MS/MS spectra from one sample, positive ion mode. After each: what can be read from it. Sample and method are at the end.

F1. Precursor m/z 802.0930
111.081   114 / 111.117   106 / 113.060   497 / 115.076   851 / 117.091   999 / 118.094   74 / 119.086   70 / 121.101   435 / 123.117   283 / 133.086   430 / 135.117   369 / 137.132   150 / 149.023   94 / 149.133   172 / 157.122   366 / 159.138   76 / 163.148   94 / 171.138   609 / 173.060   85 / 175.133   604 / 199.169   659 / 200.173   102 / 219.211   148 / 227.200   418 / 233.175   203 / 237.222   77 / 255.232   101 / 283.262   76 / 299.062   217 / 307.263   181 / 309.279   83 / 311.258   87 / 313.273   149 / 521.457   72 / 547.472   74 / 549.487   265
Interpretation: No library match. No formula scored well. Small ions: 149.133 C11H17+, 137.132 C10H17+, 135.117 C10H15+, 123.117 C9H15+, 121.101 C9H13+, 119.086 C9H11+, 117.091 C6H13O2+, 115.076 C6H11O2+, 113.060 C6H9O2+, 111.117 C8H15+, 111.081 C7H11O+. It comes off at 34.7 min.

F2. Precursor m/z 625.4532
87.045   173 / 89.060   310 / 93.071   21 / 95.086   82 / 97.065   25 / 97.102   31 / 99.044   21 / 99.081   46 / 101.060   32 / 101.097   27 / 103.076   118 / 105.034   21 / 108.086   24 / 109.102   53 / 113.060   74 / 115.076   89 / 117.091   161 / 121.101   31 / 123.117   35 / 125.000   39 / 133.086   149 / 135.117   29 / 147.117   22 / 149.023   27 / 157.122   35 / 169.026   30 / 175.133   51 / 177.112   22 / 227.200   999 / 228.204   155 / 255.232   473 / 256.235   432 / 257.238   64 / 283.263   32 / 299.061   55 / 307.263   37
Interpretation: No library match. No formula scored well. Small ions: 117.091 C6H13O2+, 115.076 C6H11O2+, 109.102 C8H13+, 103.076 C5H11O2+, 95.086 C7H11+, 89.060 C4H9O2+, 87.045 C4H7O2+. Often a marker: 89.060 (polyethylene glycol unit); isomers are possible. It comes off at 34.7 min.

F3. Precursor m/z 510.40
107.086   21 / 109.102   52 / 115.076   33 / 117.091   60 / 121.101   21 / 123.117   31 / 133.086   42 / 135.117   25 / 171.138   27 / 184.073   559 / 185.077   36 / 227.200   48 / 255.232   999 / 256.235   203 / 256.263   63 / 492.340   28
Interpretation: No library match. No formula scored well. Small ions: 117.091 C6H13O2+, 109.102 C8H13+. It comes off at 34.8 min.

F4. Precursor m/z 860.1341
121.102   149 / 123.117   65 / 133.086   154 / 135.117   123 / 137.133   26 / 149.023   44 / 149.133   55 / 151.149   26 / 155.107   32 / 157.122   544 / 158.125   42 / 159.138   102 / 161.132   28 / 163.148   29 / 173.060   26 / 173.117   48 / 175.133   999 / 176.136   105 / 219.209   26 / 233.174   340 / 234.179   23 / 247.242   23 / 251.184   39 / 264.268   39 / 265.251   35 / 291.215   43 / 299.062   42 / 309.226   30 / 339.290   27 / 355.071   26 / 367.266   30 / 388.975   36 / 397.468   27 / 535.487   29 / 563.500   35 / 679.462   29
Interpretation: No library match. No formula scored well. Small ions: 159.138 C9H19O2+, 149.133 C11H17+, 135.117 C10H15+, 123.117 C9H15+, 121.102 C9H13+. It comes off at 34.7 min.

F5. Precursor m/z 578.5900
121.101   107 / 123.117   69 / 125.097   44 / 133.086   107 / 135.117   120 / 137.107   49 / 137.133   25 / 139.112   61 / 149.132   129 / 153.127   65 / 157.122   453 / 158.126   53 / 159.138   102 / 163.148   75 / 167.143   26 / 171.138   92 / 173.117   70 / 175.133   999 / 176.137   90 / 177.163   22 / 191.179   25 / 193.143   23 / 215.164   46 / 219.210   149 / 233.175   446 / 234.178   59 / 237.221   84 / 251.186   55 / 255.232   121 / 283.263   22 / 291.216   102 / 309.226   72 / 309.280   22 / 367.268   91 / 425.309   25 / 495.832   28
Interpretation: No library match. No formula scored well. Small ions: 163.148 C12H19+, 123.117 C9H15+, 121.101 C9H13+. It comes off at 34.7 min.

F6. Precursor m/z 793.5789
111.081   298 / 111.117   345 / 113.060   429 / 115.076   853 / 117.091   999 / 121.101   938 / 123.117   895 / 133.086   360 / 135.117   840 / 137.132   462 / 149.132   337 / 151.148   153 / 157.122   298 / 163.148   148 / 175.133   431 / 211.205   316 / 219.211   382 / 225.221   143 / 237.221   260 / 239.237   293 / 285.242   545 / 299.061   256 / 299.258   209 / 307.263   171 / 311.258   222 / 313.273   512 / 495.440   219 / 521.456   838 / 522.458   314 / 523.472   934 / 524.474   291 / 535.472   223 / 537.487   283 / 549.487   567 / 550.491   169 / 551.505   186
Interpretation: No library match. No formula scored well. Small ions: 151.148 C11H19+, 149.132 C11H17+, 137.132 C10H17+, 135.117 C10H15+, 123.117 C9H15+, 121.101 C9H13+, 117.091 C6H13O2+, 115.076 C6H11O2+, 113.060 C6H9O2+, 111.117 C8H15+, 111.081 C7H11O+. It comes off at 34.7 min.

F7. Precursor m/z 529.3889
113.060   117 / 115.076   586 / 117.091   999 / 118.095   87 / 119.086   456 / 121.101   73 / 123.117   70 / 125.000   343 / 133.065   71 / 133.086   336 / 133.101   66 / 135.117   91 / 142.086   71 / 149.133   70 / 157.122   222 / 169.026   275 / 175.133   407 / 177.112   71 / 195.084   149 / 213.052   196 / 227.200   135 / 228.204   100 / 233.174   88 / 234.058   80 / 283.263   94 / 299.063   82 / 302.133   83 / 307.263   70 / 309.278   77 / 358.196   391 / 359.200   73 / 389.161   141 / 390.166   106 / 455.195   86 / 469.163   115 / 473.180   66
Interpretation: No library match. No formula scored well. Small ions: 149.133 C11H17+, 135.117 C10H15+, 123.117 C9H15+, 121.101 C9H13+, 119.086 C9H11+, 117.091 C6H13O2+, 115.076 C6H11O2+, 113.060 C6H9O2+. It comes off at 34.7 min.

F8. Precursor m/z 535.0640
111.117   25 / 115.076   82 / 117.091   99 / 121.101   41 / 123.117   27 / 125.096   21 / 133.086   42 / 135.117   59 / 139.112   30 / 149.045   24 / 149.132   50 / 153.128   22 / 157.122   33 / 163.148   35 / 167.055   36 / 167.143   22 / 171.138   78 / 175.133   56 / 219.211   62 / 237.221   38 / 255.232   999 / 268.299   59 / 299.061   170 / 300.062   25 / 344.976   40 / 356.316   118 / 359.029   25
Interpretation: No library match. No formula scored well. Small ions: 135.117 C10H15+, 117.091 C6H13O2+, 115.076 C6H11O2+. It comes off at 34.7 min.

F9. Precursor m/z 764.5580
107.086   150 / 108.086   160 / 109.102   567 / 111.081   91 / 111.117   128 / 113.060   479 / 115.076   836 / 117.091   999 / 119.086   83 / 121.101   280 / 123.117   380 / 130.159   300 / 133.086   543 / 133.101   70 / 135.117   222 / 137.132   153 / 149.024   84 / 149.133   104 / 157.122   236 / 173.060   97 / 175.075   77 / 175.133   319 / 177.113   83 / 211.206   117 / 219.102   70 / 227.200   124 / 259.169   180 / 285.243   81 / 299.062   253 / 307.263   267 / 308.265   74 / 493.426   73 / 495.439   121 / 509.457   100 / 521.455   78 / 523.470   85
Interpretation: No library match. No formula scored well. Small ions: 149.133 C11H17+, 137.132 C10H17+, 135.117 C10H15+, 130.159 C8H20N+, 123.117 C9H15+, 121.101 C9H13+, 119.086 C9H11+, 117.091 C6H13O2+, 115.076 C6H11O2+, 113.060 C6H9O2+, 111.117 C8H15+, 111.081 C7H11O+, 109.102 C8H13+, 107.086 C8H11+. It comes off at 34.7 min.

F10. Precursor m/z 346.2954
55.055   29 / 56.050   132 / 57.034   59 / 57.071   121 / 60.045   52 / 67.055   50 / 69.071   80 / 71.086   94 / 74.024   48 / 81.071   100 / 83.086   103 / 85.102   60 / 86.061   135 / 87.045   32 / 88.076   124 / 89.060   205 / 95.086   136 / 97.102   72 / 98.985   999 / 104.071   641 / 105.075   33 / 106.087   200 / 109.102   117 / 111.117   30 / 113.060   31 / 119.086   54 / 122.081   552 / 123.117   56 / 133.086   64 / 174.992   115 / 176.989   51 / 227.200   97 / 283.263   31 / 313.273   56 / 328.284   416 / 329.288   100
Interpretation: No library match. No formula scored well. Small ions: 123.117 C9H15+, 122.081 C4H12NO3+, 119.086 C9H11+, 109.102 C8H13+, 106.087 C4H12NO2+, 104.071 C4H10NO2+, 97.102 C7H13+, 95.086 C7H11+, 89.060 C4H9O2+, 88.076 C4H10NO+, 86.061 C4H8NO+, 85.102 C6H13+, 83.086 C6H11+, 81.071 C6H9+, 71.086 C5H11+, 69.071 C5H9+, 60.045 C2H6NO+, 57.071 C4H9+, 57.034 C3H5O+, 56.050 C3H6N+. Often a marker: 89.060 (polyethylene glycol unit); isomers are possible. It comes off at 34.7 min.

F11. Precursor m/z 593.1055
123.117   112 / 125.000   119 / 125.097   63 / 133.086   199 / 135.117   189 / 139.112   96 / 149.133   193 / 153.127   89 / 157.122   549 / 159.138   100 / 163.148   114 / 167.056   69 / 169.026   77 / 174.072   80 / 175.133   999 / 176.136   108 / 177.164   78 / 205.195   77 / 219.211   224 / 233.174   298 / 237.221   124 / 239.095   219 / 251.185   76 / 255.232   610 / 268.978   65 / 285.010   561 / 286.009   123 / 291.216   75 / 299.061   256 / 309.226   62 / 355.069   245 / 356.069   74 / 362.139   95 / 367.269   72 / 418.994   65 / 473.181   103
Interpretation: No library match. No formula scored well. Small ions: 163.148 C12H19+, 149.133 C11H17+, 135.117 C10H15+, 125.097 C8H13O+, 123.117 C9H15+. It comes off at 34.7 min.

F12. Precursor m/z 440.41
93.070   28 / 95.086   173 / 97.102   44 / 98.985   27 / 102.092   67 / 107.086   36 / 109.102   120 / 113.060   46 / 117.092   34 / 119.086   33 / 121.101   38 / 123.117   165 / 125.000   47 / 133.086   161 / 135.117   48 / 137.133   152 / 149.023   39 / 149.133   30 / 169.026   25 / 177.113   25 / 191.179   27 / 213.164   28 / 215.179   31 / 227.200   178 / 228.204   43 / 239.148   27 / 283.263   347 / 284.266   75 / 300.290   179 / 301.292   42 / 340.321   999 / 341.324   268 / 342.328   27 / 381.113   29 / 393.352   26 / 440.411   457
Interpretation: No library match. No formula scored well. Small ions: 137.133 C10H17+, 123.117 C9H15+, 109.102 C8H13+, 102.092 C5H12NO+, 95.086 C7H11+. It comes off at 34.8 min.

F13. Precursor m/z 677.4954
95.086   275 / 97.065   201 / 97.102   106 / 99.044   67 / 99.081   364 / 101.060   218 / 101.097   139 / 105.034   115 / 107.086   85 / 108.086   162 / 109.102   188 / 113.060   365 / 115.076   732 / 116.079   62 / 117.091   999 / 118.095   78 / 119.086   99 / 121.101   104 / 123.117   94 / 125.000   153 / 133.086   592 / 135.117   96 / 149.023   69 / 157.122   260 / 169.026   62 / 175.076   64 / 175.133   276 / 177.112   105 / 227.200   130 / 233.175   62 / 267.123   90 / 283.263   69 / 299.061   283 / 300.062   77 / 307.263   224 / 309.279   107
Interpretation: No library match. No formula scored well. Small ions: 135.117 C10H15+, 123.117 C9H15+, 121.101 C9H13+, 119.086 C9H11+, 117.091 C6H13O2+, 115.076 C6H11O2+, 113.060 C6H9O2+, 109.102 C8H13+, 107.086 C8H11+, 101.097 C6H13O+, 101.060 C5H9O2+, 99.081 C6H11O+, 99.044 C5H7O2+, 97.102 C7H13+, 97.065 C6H9O+, 95.086 C7H11+. It comes off at 34.7 min.

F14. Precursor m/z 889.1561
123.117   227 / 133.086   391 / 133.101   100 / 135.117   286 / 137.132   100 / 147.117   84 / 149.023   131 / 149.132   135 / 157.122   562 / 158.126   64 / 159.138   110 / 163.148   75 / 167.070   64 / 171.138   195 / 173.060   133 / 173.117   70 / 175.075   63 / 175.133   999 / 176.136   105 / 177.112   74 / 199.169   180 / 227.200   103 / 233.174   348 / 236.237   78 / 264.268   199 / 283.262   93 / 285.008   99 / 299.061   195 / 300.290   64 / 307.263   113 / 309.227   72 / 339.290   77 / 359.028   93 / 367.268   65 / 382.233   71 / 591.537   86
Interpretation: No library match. No formula scored well. Small ions: 163.148 C12H19+, 147.117 C11H15+, 137.132 C10H17+, 135.117 C10H15+, 123.117 C9H15+. It comes off at 34.7 min.

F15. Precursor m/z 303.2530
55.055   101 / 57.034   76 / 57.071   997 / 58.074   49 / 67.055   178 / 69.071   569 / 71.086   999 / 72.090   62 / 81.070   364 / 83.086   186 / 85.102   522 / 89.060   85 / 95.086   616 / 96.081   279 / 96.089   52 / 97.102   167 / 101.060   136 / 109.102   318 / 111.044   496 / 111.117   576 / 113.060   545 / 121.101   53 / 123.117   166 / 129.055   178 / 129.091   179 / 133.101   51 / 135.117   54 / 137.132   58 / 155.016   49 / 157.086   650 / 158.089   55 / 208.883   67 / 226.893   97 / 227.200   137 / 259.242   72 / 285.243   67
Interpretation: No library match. No formula scored well. Small ions: 111.117 C8H15+, 101.060 C5H9O2+, 97.102 C7H13+, 96.081 C6H10N+, 95.086 C7H11+, 89.060 C4H9O2+, 85.102 C6H13+, 83.086 C6H11+, 81.070 C6H9+, 71.086 C5H11+, 69.071 C5H9+, 67.055 C5H7+, 57.071 C4H9+, 57.034 C3H5O+, 55.055 C4H7+. It comes off at 34.7 min.

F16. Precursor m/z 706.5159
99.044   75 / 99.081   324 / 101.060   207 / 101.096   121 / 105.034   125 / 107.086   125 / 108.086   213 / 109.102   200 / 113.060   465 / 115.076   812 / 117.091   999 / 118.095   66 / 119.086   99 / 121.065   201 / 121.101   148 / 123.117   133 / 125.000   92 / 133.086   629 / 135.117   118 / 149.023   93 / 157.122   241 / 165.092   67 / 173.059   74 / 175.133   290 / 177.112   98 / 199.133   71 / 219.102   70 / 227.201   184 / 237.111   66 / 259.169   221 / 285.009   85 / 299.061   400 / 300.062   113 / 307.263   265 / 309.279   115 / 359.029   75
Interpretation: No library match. No formula scored well. Small ions: 135.117 C10H15+, 123.117 C9H15+, 121.101 C9H13+, 121.065 C8H9O+, 119.086 C9H11+, 117.091 C6H13O2+, 115.076 C6H11O2+, 113.060 C6H9O2+, 109.102 C8H13+, 107.086 C8H11+, 101.096 C6H13O+, 101.060 C5H9O2+, 99.081 C6H11O+, 99.044 C5H7O2+. It comes off at 34.7 min.

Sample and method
Species: Theonella swinhoei
Acquired on: Q Exactive
Study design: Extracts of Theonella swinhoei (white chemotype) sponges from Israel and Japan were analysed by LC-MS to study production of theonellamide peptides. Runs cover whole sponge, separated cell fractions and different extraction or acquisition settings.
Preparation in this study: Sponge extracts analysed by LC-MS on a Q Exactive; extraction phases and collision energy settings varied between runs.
Project: Theonella swinhoei (white chemotype)
MassIVE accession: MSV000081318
